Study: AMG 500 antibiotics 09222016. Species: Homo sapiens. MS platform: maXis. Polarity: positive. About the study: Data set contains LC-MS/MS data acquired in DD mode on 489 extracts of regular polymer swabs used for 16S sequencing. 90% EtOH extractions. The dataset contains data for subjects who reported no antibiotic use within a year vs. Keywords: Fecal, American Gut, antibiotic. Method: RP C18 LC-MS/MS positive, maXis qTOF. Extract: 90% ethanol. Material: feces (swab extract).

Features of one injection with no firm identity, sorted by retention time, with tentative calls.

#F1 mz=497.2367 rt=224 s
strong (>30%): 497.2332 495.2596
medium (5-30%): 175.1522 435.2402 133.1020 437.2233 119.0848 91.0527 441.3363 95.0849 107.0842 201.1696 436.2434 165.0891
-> Fragments with one fitting formula: 133.1020 C10H13+, 119.0848 C9H11+, 95.0849 C7H11+.

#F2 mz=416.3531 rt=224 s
strong (>30%): 416.3543 [precursor] 119.0852 [C9H11+]
medium (5-30%): 161.1320 [C12H17+] 175.1471 [C13H19+] 273.2200 [C19H29O+] 255.2089 414.3337 398.3412 [C27H44NO+] 165.0936
weak (<5%): 135.1166 [C10H15+] 133.1026 105.0665 121.1009 [C9H13+] 145.1027
-> Likely Tomatidine, CC1CCC2(NC1)OC1CC3C4CCC5CC(O)CCC5(C)C4CCC3(C)C1C2C or a close isomer (C27H45NO2, [M+H]+). Class: Steroids and steroid derivatives. (p = 0.79).
Ranked candidates for C27H45NO2 [M+H]+: Tomatidine, CC1CCC2(NC1)OC1CC3C4CCC5CC(O)CCC5(C)C4CCC3(C)C1C2C, p=47%; CC1=C(CCC(C)CN)OC2CC3C4CCC5CC(O)CCC5(C)C4CCC3(C)C12, p=6%; not listed, p=47%

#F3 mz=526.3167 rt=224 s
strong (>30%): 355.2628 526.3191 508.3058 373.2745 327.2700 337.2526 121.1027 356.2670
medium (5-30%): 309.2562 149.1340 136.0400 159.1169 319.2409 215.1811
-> Precursor loses H2O to 508.3058. Fragments with one fitting formula: 159.1169 C12H15+.

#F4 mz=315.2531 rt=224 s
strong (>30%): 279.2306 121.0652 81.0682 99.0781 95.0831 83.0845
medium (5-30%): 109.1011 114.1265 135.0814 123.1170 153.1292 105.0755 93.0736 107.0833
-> Ion C18H35O4+, likely [M+H]+ of C18H34O4; structure open. Much of the strong signal is not assigned to this ion.

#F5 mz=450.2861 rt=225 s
strong (>30%): 250.1438 [C14H20NO3+] 232.1353
medium (5-30%): 251.1481 264.1599 [C15H22NO3+] 246.1468 134.0601 [C8H8NO+] 277.0079 148.0378 282.2798 [C18H36NO+] 426.2260 401.1726 265.1626 149.0976 247.1516
-> Tentative composition C25H40NO6+. (p = 0.86)

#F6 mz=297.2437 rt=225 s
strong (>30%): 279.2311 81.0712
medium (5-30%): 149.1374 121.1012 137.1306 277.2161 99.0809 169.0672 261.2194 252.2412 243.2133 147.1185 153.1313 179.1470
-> The ion is C18H33O3+. Much of the strong signal is not assigned to this ion.

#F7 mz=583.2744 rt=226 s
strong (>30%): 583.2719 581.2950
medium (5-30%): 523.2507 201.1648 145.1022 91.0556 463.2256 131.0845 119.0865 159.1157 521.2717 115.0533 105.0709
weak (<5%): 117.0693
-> Tentative composition C27H44NaO12+. This scan alone may not settle the call.

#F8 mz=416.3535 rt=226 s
strong (>30%): 416.3512 [precursor] 414.3379
medium (5-30%): 161.1316 [C12H17+] 147.1161 [C11H15+] 119.0855 [C9H11+] 398.3383 273.2238 133.1015 [C10H13+] 255.2110 [C19H27+] 271.2068 [C19H27O+] 81.0684 173.1356 175.1474 [C13H19+]
weak (<5%): 159.1189
-> The ion is C27H46NO2+. (p = 1.00)

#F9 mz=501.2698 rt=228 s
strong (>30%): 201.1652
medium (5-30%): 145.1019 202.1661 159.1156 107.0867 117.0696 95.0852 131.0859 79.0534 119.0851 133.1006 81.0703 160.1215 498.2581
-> Ion C25H41O10+, likely [M+H]+ of C25H40O10; structure open.

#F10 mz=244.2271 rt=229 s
strong (>30%): 202.2173 [C12H28NO+]
medium (5-30%): 203.2194 226.2152 [C14H28NO+] 184.2083 81.0692 [C6H9+] 124.1192 105.0710 123.1157 185.2123 226.0906
weak (<5%): 203.0865
-> Tentative composition C14H30NO2+. This scan alone may not settle the call. (p = 0.81)

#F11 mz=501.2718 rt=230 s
strong (>30%): 201.1637 [C15H21+]
medium (5-30%): 145.1030 119.0851 [C9H11+] 498.2369 202.1656 131.0865 95.0860 [C7H11+] 133.0976 107.0851 [C8H11+] 498.2710 173.1321 [C13H17+] 105.0692 [C8H9+] 117.0712 451.2079
-> Tentative composition C25H41O10+. This scan alone may not settle the call. (p = 0.78)

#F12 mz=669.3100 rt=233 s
strong (>30%): 669.3105 [precursor]
medium (5-30%): 227.1792 [C17H23+] 667.3258 171.1177 [C13H15+] 609.2893 129.0694 [C10H9+] 369.2027 [C21H30NaO4+] 489.2444 [C25H38NaO8+] 133.1022 429.2262 [C23H34NaO6+]
weak (<5%): 228.1905 549.2696 119.0847 [C9H11+] 95.0851 [C7H11+]
-> Tentative composition C31H50NaO14+. This scan alone may not settle the call. (p = 0.70)

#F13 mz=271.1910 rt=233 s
strong (>30%): 95.0850 [C7H11+] 151.1486 [C11H19+] 109.1008 [C8H13+]
medium (5-30%): 81.0691 [C6H9+] 82.0751 85.1020 [C6H13+] 124.1194 269.2112 235.2084 83.0836 130.0626 131.0456 140.1187 210.1884
-> Ion C15H27O4+, likely [M+H]+ of C15H26O4; structure open. (p = 0.88).
Ranked candidates for C15H26O4 [M+H]+: [(Z)-2-acetyloxyundec-5-enyl] acetate, CCCCCC=CCCC(COC(C)=O)OC(C)=O, p=8%; CC(=O)OCCC1C(C)(C)CCCC1(C)OC(C)=O, p=4%; CCCCCC=CCC(CCOC(C)=O)OC(C)=O (in silico), p=3%; not listed, p=85%

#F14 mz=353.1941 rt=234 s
strong (>30%): 353.1945 [precursor]
medium (5-30%): 293.1741 [C17H25O4+] 351.2141 151.1469
weak (<5%): 95.0857 [C7H11+] 233.1510 [C13H22NaO2+] 294.1698 81.0689 [C6H9+] 211.1681 [C13H23O2+] 109.1010 [C8H13+] 291.1991 334.2410 99.0790 83.0084
-> Tentative composition C17H30NaO6+. This scan alone may not settle the call. (p = 0.82)

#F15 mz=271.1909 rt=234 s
strong (>30%): 95.0850 [C7H11+] 151.1478 [C11H19+] 109.1000 81.0688 [C6H9+]
medium (5-30%): 152.1498 83.0849 [C6H11+] 99.0821 96.0870 240.2356 169.1552 173.1338 131.0199 121.0636 229.0464
-> Ion C15H27O4+, likely [M+H]+ of C15H26O4; structure open. This scan alone may not settle the call. (p = 0.84)

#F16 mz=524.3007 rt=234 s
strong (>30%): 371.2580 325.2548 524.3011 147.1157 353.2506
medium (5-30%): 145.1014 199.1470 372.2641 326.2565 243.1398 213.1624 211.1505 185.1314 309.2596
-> Fragments with one fitting formula: 145.1014 C11H13+.

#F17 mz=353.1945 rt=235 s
strong (>30%): 353.1943 [precursor]
medium (5-30%): 293.1726 [C15H26NaO4+] 351.2154 95.0848 [C7H11+] 151.1498 291.1900
weak (<5%): 294.1742 233.1489 119.0855 [C9H11+] 85.0628 211.1649 351.3123 147.1211 245.0677
-> Tentative composition C17H30NaO6+. This scan alone may not settle the call. (p = 0.79)

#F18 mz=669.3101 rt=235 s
strong (>30%): 669.3119 [precursor]
medium (5-30%): 667.3304 227.1801 [C17H23+] 171.1170 [C13H15+] 129.0684 119.0846 [C9H11+] 228.1860 609.2919 [C31H45O12+] 549.2709 [C29H41O10+] 95.0857 [C7H11+] 489.2439 [C25H38NaO8+]
weak (<5%): 157.1027 429.2249 [C23H34NaO6+] 369.2019 [C21H30NaO4+]
-> Tentative composition C31H50NaO14+. This scan alone may not settle the call. (p = 0.70)

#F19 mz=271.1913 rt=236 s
strong (>30%): 95.0850 [C7H11+] 151.1492 81.0696 [C6H9+] 109.1000
medium (5-30%): 152.1539 96.0873 171.1174 [C13H15+] 262.1687
weak (<5%): 150.1333 82.0748
-> Ion C15H27O4+, likely [M+H]+ of C15H26O4; structure open. This scan alone may not settle the call. (p = 0.76)

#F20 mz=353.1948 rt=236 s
strong (>30%): 353.1942 [precursor]
medium (5-30%): 293.1732 [C15H26NaO4+] 351.2148 109.1001 [C8H13+] 95.0850 [C7H11+] 233.1486 151.1508
weak (<5%): 81.0682 240.1512 121.1014 [C9H13+] 233.1839 157.1028 246.1680 159.1220
-> Tentative composition C17H30NaO6+. This scan alone may not settle the call. (p = 0.82)

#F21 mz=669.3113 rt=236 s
strong (>30%): 669.3125 [precursor]
medium (5-30%): 227.1800 [C17H23+] 667.3241 95.0859 [C7H11+] 609.2844 [C29H46NaO12+] 171.1159 [C13H15+] 489.2461 [C25H38NaO8+] 107.0867 143.0876 145.1019 [C11H13+] 133.1038 369.2032 [C21H30NaO4+]
weak (<5%): 549.2734 429.2240 [C23H34NaO6+]
-> Tentative composition C31H50NaO14+. This scan alone may not settle the call. (p = 0.70)

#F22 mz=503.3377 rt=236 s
strong (>30%): 203.1795 [C15H23+] 457.3311 [C29H45O4+] 439.3196 [C29H43O3+] 411.3265 [C28H43O2+] 433.1978 201.1650 161.1341 191.1459
medium (5-30%): 145.1016 [C11H13+] 393.3171 [C28H41O+] 149.1323 [C11H17+] 277.0063 451.2029 189.1283 [C13H17O+]
-> Likely Medicagenic acid, CC1(C)CCC2(C(=O)O)CCC3(C)C(=CCC4C5(C)CC(O)C(O)C(C)(C(=O)O)C5CCC43C)C2C1 or a close isomer (C30H46O6, [M+H]+). (p = 0.81).
Ranked candidates for C30H46O6 [M+H]+: Medicagenic acid, CC1(C)CCC2(C(=O)O)CCC3(C)C(=CCC4C5(C)CC(O)C(O)C(C)(C(=O)O)C5CCC43C)C2C1, p=46%; ilexgeninA, CC1CCC2(C(=O)O)CCC3(C)C(=CCC4C5(C)CCC(O)C(C)(C(=O)O)C5CCC43C)C2C1(C)O, p=5%; CC1(C)CCC2(C(=O)O)CCC3(C)C(=CCC4C(C)(CC(=O)O)C(C(C)(C)C(=O)O)CCC43C)C2C1, p=3%; CC1CCC2(C(=O)O)CCC3(C)C(=CCC4C5(C)CC(O)C(O)C(C)(C(=O)O)C5CCC43C)C2C1C (in silico), p=3%; not listed, p=43%

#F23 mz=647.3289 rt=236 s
strong (>30%): 227.1792 [C17H23+] 287.2003 [C19H27O2+]
medium (5-30%): 185.1349 95.0852 [C7H11+] 157.1018 [C12H13+] 171.1165 [C13H15+] 228.1849 133.1010 [C10H13+] 121.1025 117.0689 [C9H9+] 407.2506 131.0827 347.2209 [C21H31O4+] 128.0621
-> Tentative composition C31H51O14+. This ion alone may not settle the call. (p = 0.54)

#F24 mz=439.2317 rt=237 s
strong (>30%): 439.2312 [precursor] 437.2516
medium (5-30%): 379.2076 [C19H32NaO6+] 319.1883 380.2153 377.2310 [C20H34NaO5+]
weak (<5%): 299.2565 [C18H35O3+] 121.0990 95.0848 [C7H11+] 135.1144 109.1007 [C8H13+] 177.1614 107.0853 [C8H11+] 178.1684
-> Ion C21H36NaO8+, likely [M+Na]+ of C21H36O8; structure open. Class: Carboxylic acids and derivatives. (p = 0.95)

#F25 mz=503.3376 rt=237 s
strong (>30%): 203.1813 457.3318 [C29H45O4+] 439.3223 [C29H43O3+] 433.1936
medium (5-30%): 173.1330 [C13H17+] 411.3240 [C28H43O2+] 191.1439 [C13H19O+] 451.2036 395.3286 [C28H43O+] 440.3264 161.1335 147.1178 [C11H15+] 189.1286 145.1014 [C11H13+]
-> The ion is C30H47O6+. Class: Prenol lipids. (p = 1.00)

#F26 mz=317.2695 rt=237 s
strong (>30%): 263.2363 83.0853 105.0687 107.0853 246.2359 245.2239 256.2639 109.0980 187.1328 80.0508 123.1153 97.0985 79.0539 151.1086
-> Tentative composition C18H37O4+. Much of the strong signal is not assigned to this ion.

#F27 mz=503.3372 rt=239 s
strong (>30%): 203.1808 439.3200 [C29H43O3+] 457.3339 [C29H45O4+]
medium (5-30%): 189.1663 173.1325 [C13H17+] 161.1339 175.1484 [C13H19+] 147.1156 458.3392 81.0697 [C6H9+] 201.1642 [C15H21+] 277.0076 433.1933 119.0847 [C9H11+]
-> The ion is C30H47O6+. Class: Prenol lipids. (p = 1.00)

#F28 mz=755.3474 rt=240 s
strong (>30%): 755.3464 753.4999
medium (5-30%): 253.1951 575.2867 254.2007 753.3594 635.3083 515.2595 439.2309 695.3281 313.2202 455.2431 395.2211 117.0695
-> Precursor loses C2H4O2 to 695.3281. Fragments with one fitting formula: 117.0695 C9H9+.

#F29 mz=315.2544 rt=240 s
strong (>30%): 149.0596 279.2316 [C18H31O2+] 139.1110 [C9H15O+] 203.1258 95.0855 [C7H11+] 121.1003 [C9H13+]
medium (5-30%): 81.0694 [C6H9+] 261.2232 113.0983 93.0672 79.0533 [C6H7+] 147.1207 201.1525 114.1256
-> Tentative composition C18H35O4+. (p = 0.83)
